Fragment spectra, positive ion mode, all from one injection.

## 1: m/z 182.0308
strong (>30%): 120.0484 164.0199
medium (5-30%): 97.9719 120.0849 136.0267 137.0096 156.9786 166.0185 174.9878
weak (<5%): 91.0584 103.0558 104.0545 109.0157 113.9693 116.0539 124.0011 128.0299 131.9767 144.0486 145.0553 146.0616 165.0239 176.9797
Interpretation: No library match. Ranked ion formulas (unconfirmed): C5H12NO2S2+, score 0.52. The first would be C5H11NO2S2 as [M+H]+. If C5H12NO2S2+: fragments: 164.0199 C5H10NOS2+, 137.0096 C4H9OS2+, 136.0267 C4H10NS2+, 120.0484 C4H10NOS+. Losses from the precursor: H2O to 164.0199. Observed at 2.8 min.

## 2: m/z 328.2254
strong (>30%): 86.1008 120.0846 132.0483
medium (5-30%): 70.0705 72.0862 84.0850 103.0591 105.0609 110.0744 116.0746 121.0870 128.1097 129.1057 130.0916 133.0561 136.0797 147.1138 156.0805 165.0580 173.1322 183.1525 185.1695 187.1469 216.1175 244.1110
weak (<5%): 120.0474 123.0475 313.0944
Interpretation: The ion is C16H30N3O4+. This scan alone may not settle the call. Some main peaks are unassigned, so the spectrum may be mixed. Observed at 2.9 min.

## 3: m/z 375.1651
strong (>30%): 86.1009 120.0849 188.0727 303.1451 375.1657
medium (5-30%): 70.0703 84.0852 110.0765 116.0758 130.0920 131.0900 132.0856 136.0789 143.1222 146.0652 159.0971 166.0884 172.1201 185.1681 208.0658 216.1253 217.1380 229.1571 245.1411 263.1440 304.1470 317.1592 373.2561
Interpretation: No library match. No confident formula. Observed at 3.7 min.

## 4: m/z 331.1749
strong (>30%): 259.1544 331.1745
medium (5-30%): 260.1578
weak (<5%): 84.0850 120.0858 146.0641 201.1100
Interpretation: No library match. Ranked ion formulas (unconfirmed): C20H27O2S+, score 0.28. Observed at 3.7 min.

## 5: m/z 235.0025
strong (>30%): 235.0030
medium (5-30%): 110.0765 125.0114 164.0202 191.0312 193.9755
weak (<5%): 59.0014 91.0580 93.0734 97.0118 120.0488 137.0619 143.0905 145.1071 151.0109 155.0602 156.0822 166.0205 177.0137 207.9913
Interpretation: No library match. No confident formula. Losses from the precursor: HCN to 207.9913. Observed at 4.0 min.

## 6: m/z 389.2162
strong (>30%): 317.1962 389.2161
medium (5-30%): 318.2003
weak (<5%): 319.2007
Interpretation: Ion C17H34NaO8+, likely [M+Na]+ of C17H34O8; structure open. This scan alone may not settle the call. Observed at 4.2 min.
Structure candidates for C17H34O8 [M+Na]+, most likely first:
- CCCCOCCOCCOCCOCCOCCOCCC(=O)O 0.23
- other 0.77

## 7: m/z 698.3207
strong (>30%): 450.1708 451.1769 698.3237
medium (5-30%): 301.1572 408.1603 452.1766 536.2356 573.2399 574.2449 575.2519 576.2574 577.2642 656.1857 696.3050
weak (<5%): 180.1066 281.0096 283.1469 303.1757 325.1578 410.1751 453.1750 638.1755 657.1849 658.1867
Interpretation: Ion C35H48N5O8S+, likely [M+H]+ of C35H47N5O8S; structure open. Observed at 4.3 min.
Structure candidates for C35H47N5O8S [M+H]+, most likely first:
- C=CC1=C(C)C(Cc2[nH]c(Cc3[nH]c(CC4NC(=O)C(CC)=C4C)c(C)c3CCC(=O)O)c(CCC(=O)NCCS(=O)(=O)O)c2C)NC1=O (in silico) 0.15
- other 0.85
Annotated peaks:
- m/z 180.1066 C7H18NO2S+
- m/z 573.2399 C28H37N4O7S+
- m/z 576.2574 C32H38N3O5S+
- m/z 698.3237 C35H48N5O8S+ precursor

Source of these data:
Species: Mus musculus
MS platform: impact
Study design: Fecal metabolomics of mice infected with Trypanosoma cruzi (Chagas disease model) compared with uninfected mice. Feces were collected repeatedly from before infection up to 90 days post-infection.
Infection phase: post
Time: day 14 post-infection
Latitude and longitude as deposited: 32.84 N, 117.26 W
Treatment: Trypanosoma cruzi infection (CL+Luc)
Health: Chagas disease (infected)
Material: feces
Method: LC-MS C18 positive ESI, maXis Impact
Extract: 50% methanol
Repository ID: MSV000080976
